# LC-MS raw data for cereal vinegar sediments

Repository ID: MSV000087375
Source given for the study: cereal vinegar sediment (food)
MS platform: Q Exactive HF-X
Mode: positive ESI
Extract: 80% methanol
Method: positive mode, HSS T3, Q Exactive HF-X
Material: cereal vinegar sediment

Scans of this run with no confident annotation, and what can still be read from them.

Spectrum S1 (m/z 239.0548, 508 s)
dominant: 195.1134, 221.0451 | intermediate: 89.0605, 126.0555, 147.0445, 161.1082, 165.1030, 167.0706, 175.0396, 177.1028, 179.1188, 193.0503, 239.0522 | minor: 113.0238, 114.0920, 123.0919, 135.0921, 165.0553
Ion C11H11O6+, likely [M+H]+ of C11H10O6; structure open.

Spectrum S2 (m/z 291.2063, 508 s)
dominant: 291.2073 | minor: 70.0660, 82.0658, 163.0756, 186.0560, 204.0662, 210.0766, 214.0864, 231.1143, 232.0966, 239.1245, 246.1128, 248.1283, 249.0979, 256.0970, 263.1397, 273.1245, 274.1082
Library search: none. No confident formula. Small ions: 82.0658 C5H8N+, 70.0660 C4H8N+. Often a marker: 70.0660 (proline immonium); isomers are possible.

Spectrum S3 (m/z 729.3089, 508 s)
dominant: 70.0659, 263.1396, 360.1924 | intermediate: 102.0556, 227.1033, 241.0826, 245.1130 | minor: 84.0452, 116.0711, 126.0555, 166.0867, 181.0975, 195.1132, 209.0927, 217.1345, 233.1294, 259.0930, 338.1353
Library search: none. No confident formula. Small ions: 102.0556 C4H8NO2+, 70.0659 C4H8N+. Often a marker: 70.0659 (proline immonium); isomers are possible.

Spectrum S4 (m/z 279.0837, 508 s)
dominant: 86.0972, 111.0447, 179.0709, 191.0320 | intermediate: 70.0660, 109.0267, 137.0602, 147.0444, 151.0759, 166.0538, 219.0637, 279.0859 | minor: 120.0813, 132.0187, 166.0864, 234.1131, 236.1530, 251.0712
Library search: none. No confident formula. Neutral losses: C2H4O2 to 219.0637. Small ions: 111.0447 C6H7O2+, 70.0660 C4H8N+. Often a marker: 70.0660 (proline immonium); isomers are possible.

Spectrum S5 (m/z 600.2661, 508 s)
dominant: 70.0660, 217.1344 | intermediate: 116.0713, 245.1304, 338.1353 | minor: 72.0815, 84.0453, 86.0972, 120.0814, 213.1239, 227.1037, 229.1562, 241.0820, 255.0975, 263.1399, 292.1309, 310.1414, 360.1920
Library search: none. No confident formula. Small ions: 116.0713 C5H10NO2+, 86.0972 C5H12N+, 70.0660 C4H8N+. Often a marker: 70.0660 (proline immonium); isomers are possible.

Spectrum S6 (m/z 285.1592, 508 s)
dominant: 285.1597 [precursor] | minor: 70.0660 [C4H8N+], 72.0816 [C4H10N+], 86.0972 [C5H12N+], 116.0712 [C5H10NO2+], 126.1283 [C8H16N+], 140.1071 [C8H14NO+], 144.1025 [C7H14NO2+], 177.1020, 195.1128 [C10H15N2O2+], 207.0916 [C14H11N2+], 239.1405, 239.1750, 245.0605, 245.1290 [C14H17N2O2+], 253.0858, 257.1870, 267.1359
Tentative composition C17H21N2O2+. Another ion of the same compound would help confirm this.

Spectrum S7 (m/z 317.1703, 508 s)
dominant: 86.0971 [C5H12N+], 96.0451 [C5H6NO+], 130.0867 [C6H12NO2+], 144.1023 [C7H14NO2+], 158.1179 [C8H16NO2+], 194.1179 [C11H16NO2+] | intermediate: 70.0660 [C4H8N+], 72.0817 [C4H10N+], 82.0656 [C5H8N+], 110.0605 [C6H8NO+], 112.1129 [C7H14N+], 132.1022 [C6H14NO2+], 138.0554 [C7H8NO2+], 191.0703 [C11H11O3+], 207.0657 [C11H11O4+], 221.1657 [C13H21N2O+], 271.2033, 299.1176
Tentative composition C14H25N2O6+. Another ion of the same compound would help confirm this.

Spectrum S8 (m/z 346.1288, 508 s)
dominant: 194.1180 [C11H16NO2+], 346.1297 [precursor] | intermediate: 70.0661 [C4H8N+], 72.0816 [C4H10N+], 81.0344 [C5H5O+], 86.0972 [C5H12N+], 88.0402 [C3H6NO2+], 125.0479 [C6H7NO2+•], 144.1019 [C7H14NO2+], 153.0554 [C8H9O3+], 186.0916 [C12H12NO+], 240.1252, 252.1610, 272.1500, 286.1105, 323.1192, 328.1140, 328.1598
Tentative composition C18H20NO6+.

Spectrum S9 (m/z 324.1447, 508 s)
dominant: 86.0972 [C5H12N+], 96.0451 [C5H6NO+], 324.1423 [precursor] | intermediate: 69.0705 [C5H9+], 70.0660 [C4H8N+], 81.0341 [C5H5O+], 87.1006, 97.0485, 111.0923, 130.0864 [C6H12NO2+], 132.1024 [C6H14NO2+], 133.1065, 164.1070 [C10H14NO+], 165.1120 [C7H17O4+], 183.1134, 183.1488, 211.1444, 278.1929
Tentative composition C16H22NO6+.

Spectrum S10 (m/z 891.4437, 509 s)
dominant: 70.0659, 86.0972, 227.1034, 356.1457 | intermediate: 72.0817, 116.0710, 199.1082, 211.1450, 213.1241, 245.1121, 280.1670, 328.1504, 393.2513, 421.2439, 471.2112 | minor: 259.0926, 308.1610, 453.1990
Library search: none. No confident formula. Small ions: 116.0710 C5H10NO2+, 86.0972 C5H12N+, 72.0817 C4H10N+, 70.0659 C4H8N+. Often a marker: 86.0972 (leucine or isoleucine immonium), 70.0659 (proline immonium); isomers are possible.

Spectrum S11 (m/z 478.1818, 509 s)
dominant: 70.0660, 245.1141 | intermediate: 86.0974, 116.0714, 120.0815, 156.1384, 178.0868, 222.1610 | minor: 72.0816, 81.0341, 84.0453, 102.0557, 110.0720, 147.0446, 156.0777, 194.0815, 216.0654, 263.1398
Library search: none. Formula candidates: C22H28N3O9+ (score 0.39, explains 91%). Small ions: 156.0777 C6H10N3O2+, 120.0815 C8H10N+, 116.0714 C5H10NO2+, 110.0720 C5H8N3+, 102.0557 C4H8NO2+, 86.0974 C5H12N+, 84.0453 C4H6NO+, 81.0341 C5H5O+, 72.0816 C4H10N+, 70.0660 C4H8N+. Often a marker: 86.0974 (leucine or isoleucine immonium), 70.0660 (proline immonium); isomers are possible.

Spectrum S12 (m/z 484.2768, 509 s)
dominant: 86.0972 [C5H12N+] | intermediate: 70.0660 [C4H8N+], 240.0988 [C10H14N3O4+] | minor: 72.0814 [C4H10N+], 81.0342, 84.0452 [C4H6NO+], 116.0708 [C5H10NO2+], 120.0809, 129.0661 [C5H9N2O2+], 132.1021 [C6H14NO2+], 197.1299, 212.1036 [C9H14N3O3+], 212.1278, 217.1335, 245.1872 [C12H25N2O3+], 296.1630, 341.1872, 466.1906
Ion C22H38N5O7+, likely [M+H]+ of C22H37N5O7; structure open.
Ranked candidates for C22H37N5O7 [M+H]+: CCC(C)C(NC(=O)C(NC(=O)C(CCC(N)=O)NC(=O)C1CCC(=O)N1)C(C)CC)C(=O)O (in silico) 0.06; CCC(C)C(NC(=O)C(CCC(N)=O)NC(=O)C1CCC(=O)N1)C(=O)NC(CC(C)C)C(=O)O (in silico) 0.04; other 0.90

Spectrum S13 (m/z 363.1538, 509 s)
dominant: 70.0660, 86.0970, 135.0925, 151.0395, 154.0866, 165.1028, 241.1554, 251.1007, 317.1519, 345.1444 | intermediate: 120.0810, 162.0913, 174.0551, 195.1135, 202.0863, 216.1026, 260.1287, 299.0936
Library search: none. Formula candidates: C18H23N2O6+ (score 0.50, explains 77%). If right, neutral C18H22N2O6, [M+H]+. Assuming C18H23N2O6+: main product ions: 317.1519 C17H21N2O4+, 299.0936 C17H15O5+, 260.1287 C15H18NO3+, 216.1026 C13H14NO2+, 202.0863 C12H12NO2+, 195.1135 C10H15N2O2+, 174.0551 C10H8NO2+, 165.1028 C9H13N2O+, 162.0913 C10H12NO+, 154.0866 C8H12NO2+, 151.0395 C8H7O3+, 135.0925 C8H11N2+, 120.0810 C8H10N+, 86.0970 C5H12N+, 70.0660 C4H8N+. Neutral losses: H2O to 345.1444.

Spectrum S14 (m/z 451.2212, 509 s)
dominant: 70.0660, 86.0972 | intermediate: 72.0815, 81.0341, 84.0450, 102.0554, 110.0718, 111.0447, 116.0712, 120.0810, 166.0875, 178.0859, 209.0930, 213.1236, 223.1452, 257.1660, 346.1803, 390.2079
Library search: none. No confident formula. Small ions: 166.0875 C9H12NO2+, 120.0810 C8H10N+, 116.0712 C5H10NO2+, 111.0447 C6H7O2+, 110.0718 C5H8N3+, 102.0554 C4H8NO2+, 86.0972 C5H12N+, 84.0450 C4H6NO+, 81.0341 C5H5O+, 72.0815 C4H10N+, 70.0660 C4H8N+. Often a marker: 120.0810 (phenylalanine immonium), 86.0972 (leucine or isoleucine immonium), 70.0660 (proline immonium); isomers are possible.

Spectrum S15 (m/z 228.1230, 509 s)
dominant: 86.0972 [C5H12N+], 87.1004, 228.1235 [precursor] | intermediate: 70.0660 [C4H8N+], 151.0869, 182.0969, 182.1177 [C10H16NO2+], 210.1127 [C11H16NO3+] | minor: 114.0556 [C5H8NO2+], 151.0751 [C9H11O2+], 154.1229 [C9H16NO+], 164.1073 [C10H14NO+], 183.0542, 193.0969, 200.0925 [C9H14NO4+], 200.1265, 200.1846, 201.0671
Ion C11H18NO4+, likely [M+H]+ of C11H17NO4; structure open.

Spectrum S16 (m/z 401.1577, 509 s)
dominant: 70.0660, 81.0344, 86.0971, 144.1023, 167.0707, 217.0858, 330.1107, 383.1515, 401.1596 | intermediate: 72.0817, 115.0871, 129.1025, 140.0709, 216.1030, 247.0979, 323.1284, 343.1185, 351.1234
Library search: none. No confident formula. Small ions: 144.1023 C7H14NO2+, 140.0709 C7H10NO2+, 129.1025 C6H13N2O+, 115.0871 C5H11N2O+, 86.0971 C5H12N+, 81.0344 C5H5O+, 70.0660 C4H8N+. Often a marker: 86.0971 (leucine or isoleucine immonium), 70.0660 (proline immonium); isomers are possible.

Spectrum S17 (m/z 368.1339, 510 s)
dominant: 70.0659 [C4H8N+], 86.0971 [C5H12N+], 140.0710 [C7H10NO2+], 222.0765 [C11H12NO4+] | intermediate: 81.0339 [C5H5O+], 112.0761 [C6H10NO+], 116.0710 [C5H10NO2+], 137.0605 [C8H9O2+], 161.0598 [C10H9O2+], 213.1237, 244.0969 [C14H14NO3+], 248.0915, 276.1244 [C15H18NO4+], 290.1045 [C15H16NO5+], 304.1195 [C16H18NO5+], 327.1135, 332.2228, 350.2361
Ion C17H22NO8+, likely [M+H]+ of C17H21NO8; structure open.

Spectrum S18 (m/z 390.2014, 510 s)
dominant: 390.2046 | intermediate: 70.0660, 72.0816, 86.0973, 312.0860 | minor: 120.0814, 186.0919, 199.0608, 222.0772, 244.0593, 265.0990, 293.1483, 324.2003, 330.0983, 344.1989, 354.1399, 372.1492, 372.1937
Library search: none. No confident formula. Neutral losses: H2O to 372.1937, CH2O2 to 344.1989. Small ions: 120.0814 C8H10N+, 86.0973 C5H12N+, 72.0816 C4H10N+, 70.0660 C4H8N+. Often a marker: 120.0814 (phenylalanine immonium), 86.0973 (leucine or isoleucine immonium), 70.0660 (proline immonium); isomers are possible.

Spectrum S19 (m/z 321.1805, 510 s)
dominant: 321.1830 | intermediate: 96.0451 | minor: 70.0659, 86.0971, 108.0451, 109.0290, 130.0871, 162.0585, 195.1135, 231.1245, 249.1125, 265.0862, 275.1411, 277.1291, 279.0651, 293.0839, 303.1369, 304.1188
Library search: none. Formula candidates: C17H25N2O4+ (score 0.45, explains 64%). Neutral losses: C2H6O to 275.1411. Small ions: 130.0871 C6H12NO2+, 109.0290 C6H5O2+, 108.0451 C6H6NO+, 96.0451 C5H6NO+, 86.0971 C5H12N+, 70.0659 C4H8N+. Often a marker: 70.0659 (proline immonium); isomers are possible.

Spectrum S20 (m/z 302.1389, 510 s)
dominant: 130.0867 [C6H12NO2+], 284.1283, 302.1416 [precursor] | intermediate: 70.0659 [C4H8N+], 72.0816 [C4H10N+], 81.0341 [C5H5O+], 86.0971 [C5H12N+], 116.0711 [C5H10NO2+], 179.0702 [C10H11O3+], 215.0708 [C13H11O3+], 242.0825 [C14H12NO3+], 256.0947, 284.0932 | minor: 111.0447 [C6H7O2+], 117.0745, 120.0809 [C8H10N+], 137.0601 [C8H9O2+], 285.1280
The ion is C17H20NO4+.

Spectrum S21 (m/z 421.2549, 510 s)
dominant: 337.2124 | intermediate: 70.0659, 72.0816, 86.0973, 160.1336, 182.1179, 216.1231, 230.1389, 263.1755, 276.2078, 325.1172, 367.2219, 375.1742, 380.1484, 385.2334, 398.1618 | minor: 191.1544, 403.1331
Ion C19H37N2O8+, likely [M+H]+ of C19H36N2O8; structure open.

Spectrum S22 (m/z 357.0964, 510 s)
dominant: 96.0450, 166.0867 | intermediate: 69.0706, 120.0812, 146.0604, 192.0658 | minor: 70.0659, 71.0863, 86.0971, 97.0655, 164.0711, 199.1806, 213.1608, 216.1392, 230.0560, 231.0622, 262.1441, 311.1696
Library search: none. No confident formula. Small ions: 120.0812 C8H10N+, 97.0655 C6H9O+, 96.0450 C5H6NO+, 86.0971 C5H12N+, 69.0706 C5H9+. Often a marker: 120.0812 (phenylalanine immonium); isomers are possible.

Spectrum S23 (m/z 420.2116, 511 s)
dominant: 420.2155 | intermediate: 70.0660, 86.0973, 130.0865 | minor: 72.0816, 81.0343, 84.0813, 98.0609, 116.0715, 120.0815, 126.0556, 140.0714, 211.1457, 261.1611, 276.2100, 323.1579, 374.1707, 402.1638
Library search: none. No confident formula. Neutral losses: C2H6O to 374.1707. Small ions: 140.0714 C7H10NO2+, 130.0865 C6H12NO2+, 126.0556 C6H8NO2+, 120.0815 C8H10N+, 116.0715 C5H10NO2+, 98.0609 C5H8NO+, 86.0973 C5H12N+, 84.0813 C5H10N+, 81.0343 C5H5O+, 72.0816 C4H10N+, 70.0660 C4H8N+. Often a marker: 120.0815 (phenylalanine immonium), 86.0973 (leucine or isoleucine immonium), 84.0813 (lysine or pipecolate immonium); isomers are possible.

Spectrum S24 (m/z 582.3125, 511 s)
dominant: 86.0972 [C5H12N+] | intermediate: 70.0659 [C4H8N+], 199.1807 [C11H23N2O+] | minor: 72.0816, 102.0557 [C4H8NO2+], 116.0712 [C5H10NO2+], 120.0814 [C8H10N+], 148.0603, 181.0975 [C9H13N2O2+], 209.0931 [C10H13N2O3+], 227.1037 [C10H15N2O4+], 227.1758 [C12H23N2O2+], 241.0823 [C10H13N2O5+], 245.1136 [C10H17N2O5+], 261.1453 [C11H21N2O5+], 294.1831 [C15H24N3O3+], 370.1242, 407.2665
Ion C27H44N5O9+, likely [M+H]+ of C27H43N5O9; structure open.

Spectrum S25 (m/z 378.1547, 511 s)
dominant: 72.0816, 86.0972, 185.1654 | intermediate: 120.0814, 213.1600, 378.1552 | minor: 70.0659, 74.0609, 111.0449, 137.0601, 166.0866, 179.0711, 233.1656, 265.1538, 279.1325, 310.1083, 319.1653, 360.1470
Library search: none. No confident formula. Small ions: 120.0814 C8H10N+, 86.0972 C5H12N+, 72.0816 C4H10N+, 70.0659 C4H8N+. Often a marker: 86.0972 (leucine or isoleucine immonium); isomers are possible.
